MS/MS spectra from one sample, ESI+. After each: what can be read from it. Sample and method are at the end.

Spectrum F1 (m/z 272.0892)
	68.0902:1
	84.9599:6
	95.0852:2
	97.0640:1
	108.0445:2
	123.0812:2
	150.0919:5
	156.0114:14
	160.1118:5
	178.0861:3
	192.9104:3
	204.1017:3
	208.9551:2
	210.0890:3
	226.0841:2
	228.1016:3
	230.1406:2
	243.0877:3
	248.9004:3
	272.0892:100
Likely formula C13H15NO4 ([M+Na]+, ion C13H15NNaO4+). Observed at 2.4 min.

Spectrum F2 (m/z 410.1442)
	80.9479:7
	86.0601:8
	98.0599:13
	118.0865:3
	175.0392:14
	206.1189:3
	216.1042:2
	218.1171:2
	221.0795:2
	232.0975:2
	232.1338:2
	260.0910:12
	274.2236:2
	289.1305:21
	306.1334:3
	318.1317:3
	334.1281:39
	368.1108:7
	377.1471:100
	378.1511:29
Formula candidates: C19H24NO9+, score 0.65. Under C19H24NO9+: fragment formulas: 334.1281 C17H20NO6+, 260.0910 C14H14NO4+, 175.0392 C10H7O3+. Observed at 2.4 min.

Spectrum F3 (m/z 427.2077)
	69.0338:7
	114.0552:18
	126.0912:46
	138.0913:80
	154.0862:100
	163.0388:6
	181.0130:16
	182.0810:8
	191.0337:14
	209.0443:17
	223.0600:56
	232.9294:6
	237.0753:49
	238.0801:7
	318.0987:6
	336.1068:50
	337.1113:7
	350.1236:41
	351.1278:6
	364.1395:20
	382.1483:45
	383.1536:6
Neutral losses: C2H7N to 382.1483. By mass alone: 114.0552 C5H8NO2+, 69.0338 C4H5O+. Formula candidates: C20H31N2O8+, score 0.13. Observed at 2.4 min.

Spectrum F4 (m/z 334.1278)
	70.0653:5 [C4H8N+]
	71.0857:4 [C5H11+]
	86.0602:26 [C4H8NO+]
	98.0600:84 [C5H8NO+]
	105.0332:6 [C7H5O+]
	147.0440:14 [C9H7O2+]
	149.0598:85 [C9H9O2+]
	150.0632:100
	151.0650:4
	164.0045:4
	175.0389:64 [C10H7O3+]
	221.0447:4
	221.0802:7 [C12H13O4+]
	249.0745:5 [C13H13O5+]
	260.0911:38 [C14H14NO4+]
	261.2599:4
	288.0862:32 [C15H14NO5+]
	306.0958:20 [C15H16NO6+]
	306.1331:14 [C16H20NO5+]
	316.1543:6
	318.9454:4
	334.1297:57 [C17H20NO6+ (precursor)]
Likely formula C17H19NO6 ([M+H]+, ion C17H20NO6+). Observed at 2.4 min.

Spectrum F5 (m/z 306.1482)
	57.0814:1
	58.0656:100 [C3H8N+]
	59.0691:2
	84.0809:11 [C5H10N+]
	90.9767:7
	177.8463:2
	191.0859:3
	217.1014:8 [C17H13+]
	245.0979:2
	288.1377:4
	306.1486:62 [C20H20NO2+ (precursor)]
Ion formula probably C20H20NO2+. Observed at 2.4 min.

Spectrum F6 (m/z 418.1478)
	51.9615:2
	57.0703:9 [C4H9+]
	64.9778:2
	71.0859:9 [C5H11+]
	85.1013:4
	90.9767:31
	149.0233:13 [C8H5O3+]
	152.1070:12 [C9H14NO+]
	165.7970:2
	178.0869:3
	188.1071:3
	204.1020:8 [C12H14NO2+]
	220.9349:9
	222.1125:5 [C12H16NO3+]
	232.9275:3
	250.1073:33 [C13H16NO4+]
	251.1107:5
	272.0891:100 [C13H15NNaO4+]
	273.0919:14
	282.9040:9
	400.1375:11 [C19H23NNaO7+]
	414.2611:2
Likely formula C19H25NO8 ([M+Na]+, ion C19H25NNaO8+). This ion alone may not settle the call. Observed at 2.4 min.

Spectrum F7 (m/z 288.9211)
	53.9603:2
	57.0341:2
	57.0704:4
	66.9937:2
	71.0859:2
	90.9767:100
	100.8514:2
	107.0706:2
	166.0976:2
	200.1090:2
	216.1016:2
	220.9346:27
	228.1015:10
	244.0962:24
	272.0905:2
Reads as inorganic or metal-containing ion. A better scan would help confirm this. Observed at 2.4 min.

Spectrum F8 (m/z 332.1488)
	105.0335:9 [C7H5O+]
	149.0598:100 [C9H9O2+]
	150.0632:10
Tentatively Diethylene glycol dibenzoate, O=C(OCCOCCOC(=O)c1ccccc1)c1ccccc1 (C18H18O5, [M+NH4]+). Class: Benzene and substituted derivatives. Observed at 2.4 min.
Chance of each structure for C18H18O5 [M+NH4]+: Diethylene glycol dibenzoate, O=C(OCCOCCOC(=O)c1ccccc1)c1ccccc1: 0.64; not listed: 0.36

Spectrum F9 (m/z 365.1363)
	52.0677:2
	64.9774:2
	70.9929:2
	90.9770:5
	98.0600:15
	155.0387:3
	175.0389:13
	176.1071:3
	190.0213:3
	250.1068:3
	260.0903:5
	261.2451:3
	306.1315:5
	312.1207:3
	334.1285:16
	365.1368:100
Ion formula probably C20H22NaO5+. This ion alone may not settle the call. Observed at 2.4 min.

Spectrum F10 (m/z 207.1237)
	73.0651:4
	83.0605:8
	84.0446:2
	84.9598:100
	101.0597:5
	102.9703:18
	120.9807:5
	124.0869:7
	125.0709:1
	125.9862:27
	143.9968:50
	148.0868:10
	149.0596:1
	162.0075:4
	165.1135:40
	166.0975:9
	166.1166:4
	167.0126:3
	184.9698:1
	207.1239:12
Ion formula C10H15N4O+; adduct and structure open. A better scan would help confirm this. Much of the strong signal is not assigned to this ion. Observed at 2.4 min.

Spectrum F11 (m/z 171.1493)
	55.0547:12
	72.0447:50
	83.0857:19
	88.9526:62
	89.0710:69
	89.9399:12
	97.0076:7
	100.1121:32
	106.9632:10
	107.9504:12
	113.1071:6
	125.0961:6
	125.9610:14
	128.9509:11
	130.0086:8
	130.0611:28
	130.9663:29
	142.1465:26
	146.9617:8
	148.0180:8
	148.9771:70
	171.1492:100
Likely formula C9H18N2O ([M+H]+, ion C9H19N2O+). Observed at 2.4 min.

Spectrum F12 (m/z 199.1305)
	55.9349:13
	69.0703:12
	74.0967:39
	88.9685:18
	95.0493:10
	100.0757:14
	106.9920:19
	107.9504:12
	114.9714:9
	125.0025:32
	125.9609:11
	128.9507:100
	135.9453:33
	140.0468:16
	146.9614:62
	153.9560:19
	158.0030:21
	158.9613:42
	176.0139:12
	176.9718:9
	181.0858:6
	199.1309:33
By mass alone: 74.0967 C4H12N+. Observed at 2.4 min.

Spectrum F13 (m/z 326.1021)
	57.0340:2
	58.0656:11 [C3H8N+]
	59.0496:61 [C3H7O+]
	60.0529:2
	64.9777:2
	88.0757:6
	89.0600:2
	98.9845:3
	117.0910:17
	156.0769:12
	168.0966:2
	175.1326:3
	191.0858:2
	254.0809:17 [C15H12NO3+]
	255.0839:3
	280.0602:3 [C16H10NO4+]
	298.0703:59 [C16H12NO5+]
	299.0726:11
	307.1527:2
	308.1590:2
	309.2263:4
	326.1019:100 [C18H16NO5+ (precursor)]
Likely formula C18H15NO5 ([M+H]+, ion C18H16NO5+). Observed at 2.4 min.

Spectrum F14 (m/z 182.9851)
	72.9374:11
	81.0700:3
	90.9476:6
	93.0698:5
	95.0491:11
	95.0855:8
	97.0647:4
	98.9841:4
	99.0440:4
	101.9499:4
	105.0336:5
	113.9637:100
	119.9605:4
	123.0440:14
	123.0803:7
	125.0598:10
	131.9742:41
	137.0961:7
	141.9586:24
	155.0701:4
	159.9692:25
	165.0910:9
Probably not a sample metabolite as such: iron adduct ion, FeC5H7N2O2+. A better scan would help confirm this. Observed at 2.5 min.

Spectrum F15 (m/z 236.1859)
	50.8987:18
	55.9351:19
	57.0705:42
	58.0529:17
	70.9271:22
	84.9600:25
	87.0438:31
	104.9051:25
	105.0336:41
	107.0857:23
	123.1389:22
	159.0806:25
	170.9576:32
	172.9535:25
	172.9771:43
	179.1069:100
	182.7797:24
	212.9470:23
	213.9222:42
By mass alone: 57.0705 C4H9+. Observed at 2.5 min.

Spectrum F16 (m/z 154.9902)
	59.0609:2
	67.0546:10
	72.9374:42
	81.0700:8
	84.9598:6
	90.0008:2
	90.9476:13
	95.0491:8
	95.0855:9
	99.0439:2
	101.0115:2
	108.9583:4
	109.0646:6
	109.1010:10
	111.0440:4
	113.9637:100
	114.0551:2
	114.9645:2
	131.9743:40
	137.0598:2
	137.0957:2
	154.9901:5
Probably not a sample metabolite as such: iron adduct ion, FeC4H7N2O+. Observed at 2.5 min.

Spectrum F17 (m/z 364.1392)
	57.0703:6 [C4H9+]
	80.9476:1
	90.9765:2
	149.0232:5 [C8H5O3+]
	176.1068:18 [C11H14NO+]
	177.1111:1
	188.1075:2 [C12H14NO+]
	189.1108:2
	194.0800:2 [C10H12NO3+]
	204.1021:10 [C12H14NO2+]
	216.1022:29 [C13H14NO2+]
	217.1063:6
	218.1172:2 [C13H16NO2+]
	222.1128:15 [C12H16NO3+]
	223.1156:1
	250.1063:11 [C13H16NO4+]
	256.0966:3 [C15H14NO3+]
	258.1487:6 [C16H20NO2+]
	272.0915:1 [C15H14NO4+]
	290.1012:6 [C15H16NO5+]
	292.1174:2 [C15H18NO5+]
	364.1391:100 [C18H22NO7+ (precursor)]
Ion formula C18H22NO7+; adduct and structure open. A better scan would help confirm this. Observed at 2.5 min.

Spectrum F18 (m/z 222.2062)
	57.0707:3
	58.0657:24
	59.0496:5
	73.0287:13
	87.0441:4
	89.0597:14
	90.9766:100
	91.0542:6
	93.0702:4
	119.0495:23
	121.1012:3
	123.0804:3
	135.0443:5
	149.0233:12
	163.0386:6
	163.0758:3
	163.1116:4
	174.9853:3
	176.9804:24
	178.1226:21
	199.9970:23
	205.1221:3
No annotation. Observed at 2.5 min.

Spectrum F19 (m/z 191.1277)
	59.0495:2
	73.0650:100 [C4H9O+]
	74.0684:3
	92.0277:2
	101.0597:61 [C5H9O2+]
	102.0626:4
	105.0037:2
	105.9630:9
	110.0088:2
	116.9660:14
	128.0190:37
	130.0250:2
	133.0650:3
	139.9821:28
	146.0303:4
	149.9523:5
	154.9690:2
	159.1965:2
	166.9828:2
	167.9769:45
	168.9784:3
	191.1288:3 [C9H19O4+ (precursor)]
Likely formula C9H18O4 ([M+H]+, ion C9H19O4+). Observed at 2.5 min.
Chance of each structure for C9H18O4 [M+H]+: 1-(1-methoxypropan-2-yloxy)propan-2-yl acetate, COCC(C)OCC(C)OC(C)=O: 0.24; not listed: 0.76

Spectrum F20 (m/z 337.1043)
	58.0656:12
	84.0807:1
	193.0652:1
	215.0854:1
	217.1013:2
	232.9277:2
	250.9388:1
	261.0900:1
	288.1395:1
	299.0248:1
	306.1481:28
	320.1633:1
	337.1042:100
Ion formula C18H18NaO5+; adduct and structure open. A better scan would help confirm this. Observed at 2.5 min.

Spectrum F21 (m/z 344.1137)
	89.0599:2
	95.0488:1
	105.0335:70 [C7H5O+]
	106.0366:8
	125.9207:1
	133.0858:2
	163.0754:100 [C10H11O2+]
	164.0791:14
	232.9288:2
	240.0995:1
	270.0754:6 [C15H12NO4+]
	288.0866:2
	298.0705:8 [C16H12NO5+]
	299.0733:2
	316.0811:64 [C16H14NO6+]
	317.0850:13
Ion formula probably C18H18NO6+. A better scan would help confirm this. Observed at 2.5 min.

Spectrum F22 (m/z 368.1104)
	90.9767:2
	274.7549:1
	328.2262:1
	350.0999:32 [C18H17NNaO5+]
	351.1032:9
	368.1105:100 [C18H19NNaO6+ (precursor)]
Ion formula probably C18H19NNaO6+. Observed at 2.5 min.

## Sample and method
Species: Homo sapiens
Instrument: Q Exactive
This injection: method: C18 reverse phase, positive ESI, Q Exactive; extract: ethanol-water (9:1)
